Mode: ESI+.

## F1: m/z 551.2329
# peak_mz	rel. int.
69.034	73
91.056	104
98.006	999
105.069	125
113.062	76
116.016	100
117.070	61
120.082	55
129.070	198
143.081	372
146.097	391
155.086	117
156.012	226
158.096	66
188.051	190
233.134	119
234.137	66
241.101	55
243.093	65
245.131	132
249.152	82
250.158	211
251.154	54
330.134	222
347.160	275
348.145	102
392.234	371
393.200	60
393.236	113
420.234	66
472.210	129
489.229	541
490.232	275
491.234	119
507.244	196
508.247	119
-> Tentatively CC(C)C1NC(=O)N(C(Cc2ccccc2)CC(O)C(Cc2ccccc2)NC(=O)OCc2cncs2)C1=O (C29H34N4O5S, [M+H]+). Estimated probability 0.68. Elutes at 5.4 min.
Candidates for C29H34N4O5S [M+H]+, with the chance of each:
- CC(C)C1NC(=O)N(C(Cc2ccccc2)CC(O)C(Cc2ccccc2)NC(=O)OCc2cncs2)C1=O (68%)
- CC(C)C1NC(=O)N(C(Cc2ccccc2)CC(O)C(Cc2ccccc2)N(Cc2cncs2)C(=O)O)C1=O (5%)
- other (27%)
Fragment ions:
- 69.034: C4H5O+
- 98.006: C4H4NS+
- 105.069: C8H9+
- 116.016: C4H6NOS+
- 117.070: C9H9+
- 129.070: C10H9+
- 143.081: C6H11N2O2+
- 146.097: C10H12N+
- 155.086: C12H11+
- 156.012: C6H6NO2S+
- 158.096: C11H12N+
- 245.131: C11H21N2O2S+
- 249.152: C12H25O3S+
- 330.134: C18H20NO5+
- 347.160: C18H23N2O5+
- 348.145: C13H24N4O5S+•
- 392.234: C24H30N3O2+
- 393.200: C24H29N2OS+
- 507.244: C28H35N4O3S+ (CO2 lost)

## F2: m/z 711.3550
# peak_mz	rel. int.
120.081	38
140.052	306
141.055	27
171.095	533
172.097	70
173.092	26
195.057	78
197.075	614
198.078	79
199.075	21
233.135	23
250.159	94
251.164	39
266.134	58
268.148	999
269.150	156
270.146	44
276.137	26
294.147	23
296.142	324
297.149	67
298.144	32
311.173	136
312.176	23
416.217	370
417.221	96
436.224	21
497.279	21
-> Ion C36H51N6O7S+, likely [M+H]+ of C36H50N6O7S; structure open. Likely class: Carboxylic acids and derivatives. Estimated probability 0.82. Elutes at 5.4 min.
Fragment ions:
- 140.052: C7H10NS+
- 171.095: C8H15N2S+
- 197.075: C9H13N2OS+
- 266.134: C9H20N3O6+
- 268.148: C13H22N3OS+
- 270.146: C12H20N3O4+
- 296.142: C14H22N3O2S+

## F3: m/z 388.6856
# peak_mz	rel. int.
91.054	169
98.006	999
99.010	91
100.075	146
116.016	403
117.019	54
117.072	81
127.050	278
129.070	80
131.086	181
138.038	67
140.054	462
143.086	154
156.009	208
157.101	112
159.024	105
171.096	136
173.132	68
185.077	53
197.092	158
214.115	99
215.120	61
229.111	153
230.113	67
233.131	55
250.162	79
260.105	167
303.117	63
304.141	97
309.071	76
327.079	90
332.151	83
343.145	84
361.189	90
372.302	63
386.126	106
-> By mass alone: 173.132 C13H17+, 157.101 C12H13+, 143.086 C11H11+, 129.070 C10H9+, 127.050 C5H7N2O2+, 91.054 C7H7+. Elutes at 5.2 min.

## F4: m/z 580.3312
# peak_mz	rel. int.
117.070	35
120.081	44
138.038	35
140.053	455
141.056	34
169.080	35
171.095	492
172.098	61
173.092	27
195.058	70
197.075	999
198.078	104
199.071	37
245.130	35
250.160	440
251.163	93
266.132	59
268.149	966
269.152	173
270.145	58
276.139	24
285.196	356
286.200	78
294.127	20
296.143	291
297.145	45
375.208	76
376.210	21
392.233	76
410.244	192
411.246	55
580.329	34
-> [M+H]+ of C32H45N5O3S; a weak lead is CC(C)c1nc(CN(C)C(=O)NC(C(=O)NC(Cc2ccccc2)CC(O)C(N)Cc2ccccc2)C(C)C)cs1 or something close to it. Estimated probability 0.52. Elutes at 5.0 min.
Candidates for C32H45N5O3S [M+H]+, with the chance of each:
- CC(C)c1nc(CN(C)C(=O)NC(C(=O)NC(Cc2ccccc2)CC(O)C(N)Cc2ccccc2)C(C)C)cs1 (48%)
- other (52%)
Fragment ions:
- 120.081: C8H10N+
- 140.053: C7H10NS+
- 171.095: C8H15N2S+
- 195.058: C9H11N2OS+
- 197.075: C9H13N2OS+
- 266.132: C13H20N3OS+
- 285.196: C18H25N2O+
- 375.208: C24H27N2O2+
- 392.233: C24H30N3O2+
- 410.244: C24H32N3O3+
- 580.329: C32H46N5O3S+ precursor

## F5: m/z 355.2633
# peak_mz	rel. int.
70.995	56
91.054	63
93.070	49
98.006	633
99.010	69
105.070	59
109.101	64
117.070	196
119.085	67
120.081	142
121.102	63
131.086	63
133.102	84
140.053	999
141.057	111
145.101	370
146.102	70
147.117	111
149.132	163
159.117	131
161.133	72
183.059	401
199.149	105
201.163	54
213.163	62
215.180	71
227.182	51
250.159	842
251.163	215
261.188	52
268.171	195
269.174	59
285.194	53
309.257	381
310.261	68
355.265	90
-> Neutral losses: CH2O2 to 309.257. By mass alone: 161.133 C12H17+, 159.117 C12H15+, 147.117 C11H15+, 145.101 C11H13+, 133.102 C10H13+, 131.086 C10H11+, 121.102 C9H13+, 120.081 C8H10N+, 119.085 C9H11+, 117.070 C9H9+, 109.101 C8H13+, 105.070 C8H9+, 91.054 C7H7+. Elutes at 5.6 min.

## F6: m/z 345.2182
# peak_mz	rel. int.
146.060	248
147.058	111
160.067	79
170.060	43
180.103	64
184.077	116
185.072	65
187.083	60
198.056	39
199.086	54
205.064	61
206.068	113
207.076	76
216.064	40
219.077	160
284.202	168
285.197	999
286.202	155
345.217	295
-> Ion C20H29N2O3+, likely [M+H]+ of C20H28N2O3; structure open. Estimated probability 0.84. Elutes at 5.3 min.
Fragment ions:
- 146.060: C9H8NO+
- 170.060: C11H8NO+
- 180.103: C10H14NO2+
- 199.086: C12H11N2O+
- 206.068: C10H10N2O3+•
- 207.076: C10H11N2O3+
- 219.077: C11H11N2O3+
- 284.202: C19H26NO+ (CH3NO2 lost)
- 285.197: C18H25N2O+ (C2H4O2 lost)
- 345.217: C20H29N2O3+ precursor

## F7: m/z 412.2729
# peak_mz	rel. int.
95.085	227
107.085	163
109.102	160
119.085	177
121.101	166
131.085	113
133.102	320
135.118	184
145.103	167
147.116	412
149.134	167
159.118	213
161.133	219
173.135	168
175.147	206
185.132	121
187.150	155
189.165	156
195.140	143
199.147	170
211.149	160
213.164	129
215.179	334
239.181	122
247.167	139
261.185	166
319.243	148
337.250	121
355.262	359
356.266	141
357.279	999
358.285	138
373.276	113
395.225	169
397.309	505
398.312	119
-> By mass alone: 161.133 C12H17+, 135.118 C10H15+, 133.102 C10H13+, 131.085 C10H11+, 109.102 C8H13+, 107.085 C8H11+. Elutes at 6.0 min.

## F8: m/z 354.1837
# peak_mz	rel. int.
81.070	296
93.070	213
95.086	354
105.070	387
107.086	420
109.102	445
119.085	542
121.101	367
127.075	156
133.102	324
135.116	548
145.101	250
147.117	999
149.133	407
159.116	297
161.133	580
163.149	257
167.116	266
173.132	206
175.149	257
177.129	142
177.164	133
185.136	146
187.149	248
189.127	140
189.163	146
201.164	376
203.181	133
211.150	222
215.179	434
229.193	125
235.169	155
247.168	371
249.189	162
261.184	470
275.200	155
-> By mass alone: 163.149 C12H19+, 161.133 C12H17+, 159.116 C12H15+, 149.133 C11H17+, 147.117 C11H15+, 145.101 C11H13+, 135.116 C10H15+, 127.075 C7H11O2+, 121.101 C9H13+, 119.085 C9H11+, 109.102 C8H13+, 107.086 C8H11+, 105.070 C8H9+, 95.086 C7H11+, 93.070 C7H9+, 81.070 C6H9+. Elutes at 5.6 min.

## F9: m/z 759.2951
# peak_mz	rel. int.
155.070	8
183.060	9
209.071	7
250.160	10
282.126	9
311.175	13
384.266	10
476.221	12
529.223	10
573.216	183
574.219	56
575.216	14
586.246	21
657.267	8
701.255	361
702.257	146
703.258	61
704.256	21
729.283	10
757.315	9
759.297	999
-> Tentatively Hydroxy Ritonavir, CC(C)C(NC(=O)N(C)Cc1csc(C(C)(C)O)n1)C(=O)NC(Cc1ccccc1)CC(O)C(Cc1ccccc1)NC(=O)OCc1cncs1 (C37H48N6O6S2, [M+Na]+). Likely class: Carboxylic acids and derivatives. Estimated probability 0.57. Elutes at 5.2 min.
Candidates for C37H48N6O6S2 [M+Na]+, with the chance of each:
- Hydroxy Ritonavir, CC(C)C(NC(=O)N(C)Cc1csc(C(C)(C)O)n1)C(=O)NC(Cc1ccccc1)CC(O)C(Cc1ccccc1)NC(=O)OCc1cncs1 (57%)
- other (43%)

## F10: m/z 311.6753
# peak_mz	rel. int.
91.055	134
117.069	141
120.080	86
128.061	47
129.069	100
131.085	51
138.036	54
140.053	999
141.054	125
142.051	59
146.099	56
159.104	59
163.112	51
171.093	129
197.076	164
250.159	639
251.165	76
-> By mass alone: 91.055 C7H7+. Elutes at 5.7 min.

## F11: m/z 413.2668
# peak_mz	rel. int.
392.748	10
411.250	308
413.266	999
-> Ion formula C24H38NaO4+; adduct and structure open. Elutes at 5.6 min.

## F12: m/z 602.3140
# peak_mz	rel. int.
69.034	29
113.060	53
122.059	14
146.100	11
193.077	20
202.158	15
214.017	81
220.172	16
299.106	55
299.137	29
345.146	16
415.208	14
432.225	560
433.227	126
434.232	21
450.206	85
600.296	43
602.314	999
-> Tentatively CC(C)c1nc(CN(C)C(=O)NC(C(=O)NC(Cc2ccccc2)CC(O)C(N)Cc2ccccc2)C(C)C)cs1 (C32H45N5O3S, [M+Na]+). Estimated probability 0.62. Elutes at 5.1 min.
Candidates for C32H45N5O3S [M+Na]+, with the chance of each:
- CC(C)c1nc(CN(C)C(=O)NC(C(=O)NC(Cc2ccccc2)CC(O)C(N)Cc2ccccc2)C(C)C)cs1 (62%)
- CC(C)c1nc(CN(C)C(=O)NC(C(=O)NC(Cc2ccccc2)C(O)CC(N)Cc2ccccc2)C(C)C)cs1 (3%)
- other (35%)
Fragment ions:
- 69.034: C4H5O+
- 113.060: C6H9O2+
- 214.017: C9H7N2NaOS+•
- 299.106: C21H15O2+
- 299.137: C15H20N2NaO3+
- 432.225: C24H31N3NaO3+
- 602.314: C32H45N5NaO3S+ precursor

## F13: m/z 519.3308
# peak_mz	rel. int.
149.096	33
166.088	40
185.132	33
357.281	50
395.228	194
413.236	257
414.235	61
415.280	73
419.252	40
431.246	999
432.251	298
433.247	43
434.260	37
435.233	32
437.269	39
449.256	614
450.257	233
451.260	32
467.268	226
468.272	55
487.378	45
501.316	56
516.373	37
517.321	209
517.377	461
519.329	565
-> Best ion formula, uncertain: C30H47O7+. This scan alone may not settle the call. Elutes at 5.9 min.

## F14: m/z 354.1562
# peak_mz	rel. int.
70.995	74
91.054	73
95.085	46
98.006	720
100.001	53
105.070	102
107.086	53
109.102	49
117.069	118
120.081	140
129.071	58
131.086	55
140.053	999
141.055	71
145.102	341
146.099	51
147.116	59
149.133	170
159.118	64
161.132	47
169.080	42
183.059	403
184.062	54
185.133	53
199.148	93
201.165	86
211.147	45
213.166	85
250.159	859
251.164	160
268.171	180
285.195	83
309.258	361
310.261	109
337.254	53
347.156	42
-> By mass alone: 149.133 C11H17+, 145.102 C11H13+, 131.086 C10H11+, 129.071 C10H9+, 120.081 C8H10N+, 117.069 C9H9+, 107.086 C8H11+, 105.070 C8H9+, 91.054 C7H7+. Elutes at 5.6 min.

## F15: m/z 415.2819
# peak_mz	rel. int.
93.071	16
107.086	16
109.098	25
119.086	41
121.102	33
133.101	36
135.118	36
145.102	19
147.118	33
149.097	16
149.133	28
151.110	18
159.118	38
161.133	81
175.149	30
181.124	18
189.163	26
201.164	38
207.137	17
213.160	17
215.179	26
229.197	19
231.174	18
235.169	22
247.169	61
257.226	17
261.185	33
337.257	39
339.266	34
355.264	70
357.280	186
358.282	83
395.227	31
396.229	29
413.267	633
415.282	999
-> Ion formula C24H40NaO4+; adduct and structure open. Elutes at 5.9 min.

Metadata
Sample origin: Homo sapiens
Instrument: maXis
Preparation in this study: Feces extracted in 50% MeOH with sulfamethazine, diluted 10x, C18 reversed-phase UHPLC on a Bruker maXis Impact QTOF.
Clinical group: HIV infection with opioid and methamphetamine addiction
Treatment: no buffer
Material: feces
Extract: 50% methanol
Method: C18 RP-UHPLC, Bruker maXis Impact
Title: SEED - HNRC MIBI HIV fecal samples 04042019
